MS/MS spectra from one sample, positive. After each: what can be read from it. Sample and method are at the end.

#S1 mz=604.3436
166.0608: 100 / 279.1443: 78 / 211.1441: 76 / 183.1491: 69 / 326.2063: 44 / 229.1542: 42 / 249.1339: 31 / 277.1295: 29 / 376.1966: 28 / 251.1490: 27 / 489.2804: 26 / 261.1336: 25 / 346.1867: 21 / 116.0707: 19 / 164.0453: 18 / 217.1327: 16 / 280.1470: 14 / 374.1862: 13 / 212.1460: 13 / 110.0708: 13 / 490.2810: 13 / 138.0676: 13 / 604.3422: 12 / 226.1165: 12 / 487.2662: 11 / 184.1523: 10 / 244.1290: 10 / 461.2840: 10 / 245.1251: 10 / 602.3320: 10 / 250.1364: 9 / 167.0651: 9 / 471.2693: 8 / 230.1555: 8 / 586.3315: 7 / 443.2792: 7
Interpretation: Ion C29H46N7O7+, likely [M+H]+ of C29H45N7O7; structure open. (p = 0.82). tR 3.7 min.
Peak formulas, by exact mass: 604.3422 precursor; 586.3315 C29H44N7O6+ loss of H2O; 461.2840 C23H37N6O4+; 374.1862 C18H24N5O4+; 245.1251 C9H17N4O4+; 229.1542 C11H21N2O3+; 217.1327 C13H17N2O+; 211.1441 C11H19N2O2+; 183.1491 C10H19N2O+; 166.0608 C7H8N3O2+; 164.0453 C7H6N3O2+; 116.0707 C5H10NO2+; 110.0708 C5H8N3+

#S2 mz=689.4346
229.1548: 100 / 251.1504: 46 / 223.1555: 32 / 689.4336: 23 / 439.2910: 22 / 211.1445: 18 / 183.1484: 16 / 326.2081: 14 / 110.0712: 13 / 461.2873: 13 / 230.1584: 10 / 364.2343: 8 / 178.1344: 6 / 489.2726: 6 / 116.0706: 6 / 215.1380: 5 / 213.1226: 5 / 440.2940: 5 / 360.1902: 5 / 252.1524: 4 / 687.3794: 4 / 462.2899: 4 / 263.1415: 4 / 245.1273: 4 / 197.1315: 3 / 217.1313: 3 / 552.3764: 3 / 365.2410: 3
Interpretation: [M+H]+ of C34H56N8O7; a weak lead is CC(C)CC(NC(=O)C1CCCN1C(=O)C(CC(C)C)NC(=O)C1CCCN1C(=O)C(CC(C)C)NC(=O)C(N)Cc1cnc[nH]1)C(=O)O or something close to it. (p = 0.51). tR 3.8 min.
Peak formulas, by exact mass: 689.4336 precursor; 211.1445 C11H19N2O2+; 183.1484 C10H19N2O+; 178.1344 C10H16N3+; 116.0706 C5H10NO2+; 110.0712 C5H8N3+
Ranked candidates for C34H56N8O7 [M+H]+: CC(C)CC(NC(=O)C1CCCN1C(=O)C(CC(C)C)NC(=O)C1CCCN1C(=O)C(CC(C)C)NC(=O)C(N)Cc1cnc[nH]1)C(=O)O, p=0.31; CC(C)CC(N)C(=O)NC(Cc1cnc[nH]1)C(=O)NC(CC(C)C)C(=O)N1CCCC1C(=O)NC(CC(C)C)C(=O)N1CCCC1C(=O)O, p=0.04; something else, p=0.65

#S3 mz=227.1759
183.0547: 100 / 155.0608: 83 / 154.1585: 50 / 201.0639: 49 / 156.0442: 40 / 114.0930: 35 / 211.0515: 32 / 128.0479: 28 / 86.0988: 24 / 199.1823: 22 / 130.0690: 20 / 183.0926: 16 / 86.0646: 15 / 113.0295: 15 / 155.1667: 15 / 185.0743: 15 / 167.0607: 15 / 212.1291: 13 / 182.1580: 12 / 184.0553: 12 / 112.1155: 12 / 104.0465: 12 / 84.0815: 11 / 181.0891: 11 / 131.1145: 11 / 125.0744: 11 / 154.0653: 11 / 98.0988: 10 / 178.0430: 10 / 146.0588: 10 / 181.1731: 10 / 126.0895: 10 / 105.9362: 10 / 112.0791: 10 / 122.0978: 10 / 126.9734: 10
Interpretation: Ion formula probably C12H23N2O2+. This scan alone may not settle the call. Some main peaks are unassigned, so the spectrum may be mixed. tR 3.8 min.

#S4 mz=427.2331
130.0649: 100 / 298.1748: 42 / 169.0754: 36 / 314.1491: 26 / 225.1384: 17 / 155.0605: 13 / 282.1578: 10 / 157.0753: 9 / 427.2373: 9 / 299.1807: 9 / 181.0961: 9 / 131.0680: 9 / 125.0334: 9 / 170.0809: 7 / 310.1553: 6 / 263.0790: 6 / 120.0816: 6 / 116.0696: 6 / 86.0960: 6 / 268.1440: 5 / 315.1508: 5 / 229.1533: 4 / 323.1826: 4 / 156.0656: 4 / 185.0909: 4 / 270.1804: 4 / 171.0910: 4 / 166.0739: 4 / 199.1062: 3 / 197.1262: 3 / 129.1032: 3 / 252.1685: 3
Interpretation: Fragments with one fitting formula: 116.0696 C5H10NO2+, 86.0960 C5H12N+. Ranked ion formulas (unconfirmed): C23H31N4O4+, score 0.18. tR 3.9 min.

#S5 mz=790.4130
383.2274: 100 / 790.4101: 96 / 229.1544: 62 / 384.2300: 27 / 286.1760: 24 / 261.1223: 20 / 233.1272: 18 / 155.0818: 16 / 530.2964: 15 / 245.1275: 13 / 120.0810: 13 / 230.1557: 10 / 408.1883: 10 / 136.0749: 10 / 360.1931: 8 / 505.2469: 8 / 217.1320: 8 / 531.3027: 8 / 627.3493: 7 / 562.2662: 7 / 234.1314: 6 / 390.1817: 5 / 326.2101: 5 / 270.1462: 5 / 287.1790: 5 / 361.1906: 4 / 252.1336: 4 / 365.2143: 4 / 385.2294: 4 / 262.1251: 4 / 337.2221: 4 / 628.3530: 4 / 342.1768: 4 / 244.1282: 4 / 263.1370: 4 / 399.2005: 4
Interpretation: Likely CCC(C)C(NC(=O)C1CCCN1C(=O)CNC(=O)C1CCCN1C(=O)C(Cc1ccccc1)NC(=O)C1CCCN1C(=O)C(N)Cc1ccc(O)cc1)C(=O)O or a close isomer (C41H55N7O9, [M+H]+). (p = 0.71). tR 4.0 min.
Peak formulas, by exact mass: 790.4101 precursor; 252.1336 C12H18N3O3+; 229.1544 C11H21N2O3+; 155.0818 C7H11N2O2+; 136.0749 C8H10NO+; 120.0810 C8H10N+
Ranked candidates for C41H55N7O9 [M+H]+: CCC(C)C(NC(=O)C1CCCN1C(=O)CNC(=O)C1CCCN1C(=O)C(Cc1ccccc1)NC(=O)C1CCCN1C(=O)C(N)Cc1ccc(O)cc1)C(=O)O, p=0.71; something else, p=0.29

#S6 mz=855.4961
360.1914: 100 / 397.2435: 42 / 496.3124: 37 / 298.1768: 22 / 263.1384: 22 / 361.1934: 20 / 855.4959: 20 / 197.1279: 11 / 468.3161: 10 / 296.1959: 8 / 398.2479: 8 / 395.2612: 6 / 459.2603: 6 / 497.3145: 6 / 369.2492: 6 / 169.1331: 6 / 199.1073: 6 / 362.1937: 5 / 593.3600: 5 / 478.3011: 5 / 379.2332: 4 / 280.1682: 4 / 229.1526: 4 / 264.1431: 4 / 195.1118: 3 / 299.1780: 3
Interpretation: [M+H]+ of C43H66N8O10; a weak lead is CC(C)C(NC(=O)C(NC(=O)C1CCCN1C(=O)C(N)C(C)O)C(C)C)C(=O)NC(C(=O)N1CCCC1C(=O)N1CCCC1C(=O)NC(Cc1ccccc1)C(=O)O)C(C)C or something close to it. Class: Polypeptides. (p = 0.61). tR 4.0 min.
Peak formulas, by exact mass: 855.4959 precursor; 169.1331 C9H17N2O+
Ranked candidates for C43H66N8O10 [M+H]+: CC(C)C(NC(=O)C(NC(=O)C1CCCN1C(=O)C(N)C(C)O)C(C)C)C(=O)NC(C(=O)N1CCCC1C(=O)N1CCCC1C(=O)NC(Cc1ccccc1)C(=O)O)C(C)C, p=0.61; something else, p=0.39

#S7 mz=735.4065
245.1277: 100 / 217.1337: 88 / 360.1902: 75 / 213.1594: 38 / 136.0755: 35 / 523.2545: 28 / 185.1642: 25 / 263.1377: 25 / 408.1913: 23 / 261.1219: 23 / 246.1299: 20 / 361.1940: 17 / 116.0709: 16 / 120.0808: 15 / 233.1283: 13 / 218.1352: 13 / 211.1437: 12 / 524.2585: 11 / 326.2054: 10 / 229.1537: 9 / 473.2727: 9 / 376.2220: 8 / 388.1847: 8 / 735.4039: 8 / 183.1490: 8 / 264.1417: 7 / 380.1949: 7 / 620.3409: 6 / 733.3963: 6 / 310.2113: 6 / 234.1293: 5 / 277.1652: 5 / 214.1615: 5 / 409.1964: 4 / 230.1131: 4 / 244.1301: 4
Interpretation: [M+H]+ of C39H54N6O8; a weak lead is CC(C)CC(N)C(=O)NC(C(=O)NC(Cc1ccc(O)cc1)C(=O)N1CCCC1C(=O)NC(Cc1ccccc1)C(=O)N1CCCC1C(=O)O)C(C)C or something close to it. (p = 0.52). tR 4.0 min.
Peak formulas, by exact mass: 735.4039 precursor; 620.3409 C34H46N5O6+; 245.1277 C14H17N2O2+; 244.1301 C10H18N3O4+; 233.1283 C13H17N2O2+; 230.1131 C9H16N3O4+; 229.1537 C11H21N2O3+; 217.1337 C13H17N2O+; 213.1594 C11H21N2O2+; 211.1437 C11H19N2O2+; 185.1642 C10H21N2O+; 183.1490 C10H19N2O+; 136.0755 C8H10NO+; 120.0808 C8H10N+; 116.0709 C5H10NO2+
Ranked candidates for C39H54N6O8 [M+H]+: CC(C)CC(N)C(=O)NC(C(=O)NC(Cc1ccc(O)cc1)C(=O)N1CCCC1C(=O)NC(Cc1ccccc1)C(=O)N1CCCC1C(=O)O)C(C)C, p=0.38; CCC(C)C(NC(=O)C(N)C(C)C)C(=O)NC(Cc1ccc(O)cc1)C(=O)N1CCCC1C(=O)NC(Cc1ccccc1)C(=O)N1CCCC1C(=O)O (in silico), p=0.03; something else, p=0.59

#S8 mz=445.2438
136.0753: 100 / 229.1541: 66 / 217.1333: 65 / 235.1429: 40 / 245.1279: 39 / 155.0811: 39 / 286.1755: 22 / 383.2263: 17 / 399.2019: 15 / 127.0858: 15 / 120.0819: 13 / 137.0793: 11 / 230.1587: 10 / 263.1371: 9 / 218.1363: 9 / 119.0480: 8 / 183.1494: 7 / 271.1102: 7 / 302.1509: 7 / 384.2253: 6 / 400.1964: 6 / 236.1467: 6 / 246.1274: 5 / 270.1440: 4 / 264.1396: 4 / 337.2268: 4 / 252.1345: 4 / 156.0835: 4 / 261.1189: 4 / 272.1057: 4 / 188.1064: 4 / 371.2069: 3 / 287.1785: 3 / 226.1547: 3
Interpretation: Neutral losses: C2H6O to 399.2019. Ranked ion formulas (unconfirmed): C23H33N4O5+, score 0.09. tR 4.1 min.

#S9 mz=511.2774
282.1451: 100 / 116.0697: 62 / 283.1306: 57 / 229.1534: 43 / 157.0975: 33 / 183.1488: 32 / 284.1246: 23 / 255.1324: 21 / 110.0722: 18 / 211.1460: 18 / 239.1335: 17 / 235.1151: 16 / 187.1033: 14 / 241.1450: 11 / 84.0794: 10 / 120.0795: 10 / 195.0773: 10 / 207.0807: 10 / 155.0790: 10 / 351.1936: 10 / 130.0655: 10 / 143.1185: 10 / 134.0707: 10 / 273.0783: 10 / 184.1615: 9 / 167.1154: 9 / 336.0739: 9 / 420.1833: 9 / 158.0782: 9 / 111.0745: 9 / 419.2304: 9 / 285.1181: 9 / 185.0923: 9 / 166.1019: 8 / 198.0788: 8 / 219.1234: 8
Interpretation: Ion formula probably C24H39N4O8+. This scan alone may not settle the call. (p = 0.50). tR 4.2 min.
Peak formulas, by exact mass: 419.2304 C21H31N4O5+ loss of C3H8O3; 285.1181 C11H17N4O5+; 284.1246 C12H18N3O5+; 283.1306 C13H19N2O5+; 282.1451 C13H20N3O4+; 239.1335 C7H19N4O5+; 235.1151 C10H19O6+; 229.1534 C11H21N2O3+; 207.0807 C15H11O+; 195.0773 C9H11N2O3+; 185.0923 C8H13N2O3+; 183.1488 C10H19N2O+; 167.1154 C4H15N4O3+; 157.0975 C7H13N2O2+; 143.1185 C7H15N2O+; 134.0707 C7H8N3+; 130.0655 C9H8N+; 120.0795 C8H10N+; 116.0697 C5H10NO2+; 110.0722 C5H8N3+; 84.0794 C5H10N+

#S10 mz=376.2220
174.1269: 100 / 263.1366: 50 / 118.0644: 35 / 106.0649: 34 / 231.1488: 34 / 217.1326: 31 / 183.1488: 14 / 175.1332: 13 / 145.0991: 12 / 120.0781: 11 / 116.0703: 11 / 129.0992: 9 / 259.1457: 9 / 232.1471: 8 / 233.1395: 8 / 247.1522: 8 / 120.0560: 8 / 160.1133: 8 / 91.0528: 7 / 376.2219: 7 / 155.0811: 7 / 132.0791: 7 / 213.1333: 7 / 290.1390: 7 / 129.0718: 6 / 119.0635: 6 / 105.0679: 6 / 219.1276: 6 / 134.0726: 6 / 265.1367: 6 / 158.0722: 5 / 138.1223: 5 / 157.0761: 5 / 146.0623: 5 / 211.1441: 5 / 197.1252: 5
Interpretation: Ion formula probably C20H30N3O4+. Class: Carboxylic acids and derivatives. This scan alone may not settle the call. (p = 0.86). tR 4.2 min.
Peak formulas, by exact mass: 376.2219 precursor; 290.1390 C16H20NO4+ loss of C4H10N2; 265.1367 C17H17N2O+; 263.1366 C14H19N2O3+; 259.1457 C15H19N2O2+; 232.1471 C13H18N3O+; 231.1488 C14H19N2O+; 217.1326 C13H17N2O+; 211.1441 C11H19N2O2+; 183.1488 C10H19N2O+; 175.1332 C9H19O3+; 174.1269 C12H16N+; 160.1133 C11H14N+; 158.0722 C9H8N3+; 157.0761 C10H9N2+; 155.0811 C7H11N2O2+; 145.0991 C6H13N2O2+; 132.0791 C9H10N+; 129.0718 C10H9+; 120.0560 C6H6N3+; 118.0644 C8H8N+; 116.0703 C5H10NO2+; 106.0649 C7H8N+; 91.0528 C7H7+

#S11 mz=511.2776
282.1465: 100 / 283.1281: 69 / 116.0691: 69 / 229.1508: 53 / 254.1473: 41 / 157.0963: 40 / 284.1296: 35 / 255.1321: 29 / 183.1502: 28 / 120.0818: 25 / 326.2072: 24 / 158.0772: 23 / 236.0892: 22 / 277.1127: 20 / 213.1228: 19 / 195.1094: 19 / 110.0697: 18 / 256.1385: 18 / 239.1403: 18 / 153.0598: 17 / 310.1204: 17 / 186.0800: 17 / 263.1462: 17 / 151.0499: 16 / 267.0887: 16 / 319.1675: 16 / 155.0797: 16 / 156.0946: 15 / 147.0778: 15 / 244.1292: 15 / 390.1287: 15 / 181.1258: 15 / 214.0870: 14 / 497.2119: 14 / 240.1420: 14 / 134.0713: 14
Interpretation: Fragments with one fitting formula: 116.0691 C5H10NO2+. tR 4.2 min.

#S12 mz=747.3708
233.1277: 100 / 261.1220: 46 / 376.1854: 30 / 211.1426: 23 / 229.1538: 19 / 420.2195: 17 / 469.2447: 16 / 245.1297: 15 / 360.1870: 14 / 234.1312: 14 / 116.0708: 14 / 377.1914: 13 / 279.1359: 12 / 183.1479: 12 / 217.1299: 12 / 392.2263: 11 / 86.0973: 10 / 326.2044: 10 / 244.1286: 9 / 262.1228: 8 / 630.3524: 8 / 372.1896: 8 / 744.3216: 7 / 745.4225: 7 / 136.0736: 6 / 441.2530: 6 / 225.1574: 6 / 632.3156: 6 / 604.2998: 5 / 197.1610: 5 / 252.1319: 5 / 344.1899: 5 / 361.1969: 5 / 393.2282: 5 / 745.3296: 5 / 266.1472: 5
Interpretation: Ion C39H51N6O9+, likely [M+H]+ of C39H50N6O9; structure open. Class: Polypeptides. This scan alone may not settle the call. (p = 0.89). tR 4.3 min.
Peak formulas, by exact mass: 360.1870 C14H26N5O6+; 245.1297 C14H17N2O2+; 244.1286 C10H18N3O4+; 233.1277 C13H17N2O2+; 229.1538 C11H21N2O3+; 217.1299 C8H17N4O3+; 116.0708 C5H10NO2+; 86.0973 C5H12N+

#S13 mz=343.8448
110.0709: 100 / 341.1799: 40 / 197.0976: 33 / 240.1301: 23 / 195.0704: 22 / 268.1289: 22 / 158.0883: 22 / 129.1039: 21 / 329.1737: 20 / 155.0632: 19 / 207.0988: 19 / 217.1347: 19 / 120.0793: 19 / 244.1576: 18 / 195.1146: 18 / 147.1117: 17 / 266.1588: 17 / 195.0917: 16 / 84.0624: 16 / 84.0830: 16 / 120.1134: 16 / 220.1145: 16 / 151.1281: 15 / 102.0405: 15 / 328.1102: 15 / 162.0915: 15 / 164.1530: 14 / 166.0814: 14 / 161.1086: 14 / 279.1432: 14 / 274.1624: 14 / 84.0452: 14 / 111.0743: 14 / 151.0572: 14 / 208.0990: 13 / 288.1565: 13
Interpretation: Fragments with one fitting formula: 129.1039 C6H13N2O+, 120.1134 C4H14N3O+, 84.0452 C4H6NO+. tR 4.4 min.

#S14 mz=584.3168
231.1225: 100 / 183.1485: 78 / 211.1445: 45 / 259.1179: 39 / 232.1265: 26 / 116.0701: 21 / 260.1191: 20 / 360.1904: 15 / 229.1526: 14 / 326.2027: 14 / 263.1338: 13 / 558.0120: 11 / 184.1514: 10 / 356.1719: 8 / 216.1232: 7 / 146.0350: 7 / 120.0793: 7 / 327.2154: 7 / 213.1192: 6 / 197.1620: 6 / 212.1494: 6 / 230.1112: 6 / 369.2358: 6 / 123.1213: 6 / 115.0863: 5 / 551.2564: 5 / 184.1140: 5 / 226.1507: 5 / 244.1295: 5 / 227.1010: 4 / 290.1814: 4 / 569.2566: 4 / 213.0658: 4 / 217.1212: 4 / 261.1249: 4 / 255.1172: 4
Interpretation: Fragments with one fitting formula: 116.0701 C5H10NO2+, 115.0863 C5H11N2O+. tR 4.4 min.

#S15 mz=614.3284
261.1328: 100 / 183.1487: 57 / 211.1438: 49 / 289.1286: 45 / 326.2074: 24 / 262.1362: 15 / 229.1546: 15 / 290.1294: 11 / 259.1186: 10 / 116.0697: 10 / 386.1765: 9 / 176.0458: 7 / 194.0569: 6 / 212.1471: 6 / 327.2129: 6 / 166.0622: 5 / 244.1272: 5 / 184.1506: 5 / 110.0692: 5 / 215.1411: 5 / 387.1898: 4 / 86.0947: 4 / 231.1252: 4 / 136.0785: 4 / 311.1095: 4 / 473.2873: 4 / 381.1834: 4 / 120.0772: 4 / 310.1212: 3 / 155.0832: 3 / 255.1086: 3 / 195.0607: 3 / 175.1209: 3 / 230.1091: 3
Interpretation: Ion formula probably C30H44N7O7+. (p = 0.57). tR 4.4 min.
Peak formulas, by exact mass: 386.1765 C14H24N7O6+; 229.1546 C11H21N2O3+; 211.1438 C11H19N2O2+; 194.0569 C8H8N3O3+; 183.1487 C10H19N2O+; 176.0458 C8H6N3O2+; 166.0622 C7H8N3O2+; 86.0947 C5H12N+

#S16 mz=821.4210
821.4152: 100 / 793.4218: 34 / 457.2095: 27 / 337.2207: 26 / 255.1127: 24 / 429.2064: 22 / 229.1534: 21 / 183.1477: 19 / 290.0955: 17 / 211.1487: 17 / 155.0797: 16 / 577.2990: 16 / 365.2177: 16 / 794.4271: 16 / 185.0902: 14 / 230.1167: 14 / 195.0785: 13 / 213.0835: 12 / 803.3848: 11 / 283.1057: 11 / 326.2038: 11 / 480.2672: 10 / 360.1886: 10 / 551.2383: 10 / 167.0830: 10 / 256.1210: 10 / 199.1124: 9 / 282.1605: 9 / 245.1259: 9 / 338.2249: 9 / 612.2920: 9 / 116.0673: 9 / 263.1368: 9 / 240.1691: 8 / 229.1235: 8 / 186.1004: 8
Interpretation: Ion C41H57N8O10+, likely [M+H]+ of C41H56N8O10; structure open. (p = 0.75). tR 4.4 min.
Peak formulas, by exact mass: 821.4152 precursor; 793.4218 C40H57N8O9+ loss of CO; 282.1605 C17H20N3O+; 211.1487 C16H19+; 199.1124 C14H15O+; 167.0830 C8H11N2O2+

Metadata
Source given for the study: environmental samples
Instrument: maXis
Preparation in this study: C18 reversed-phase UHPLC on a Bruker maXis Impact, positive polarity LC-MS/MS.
Setting: cave
Material: bacterial isolate
Data set: Cave Bacteria Metabolic Profiling
Keywords: Cave Bacteria
Repository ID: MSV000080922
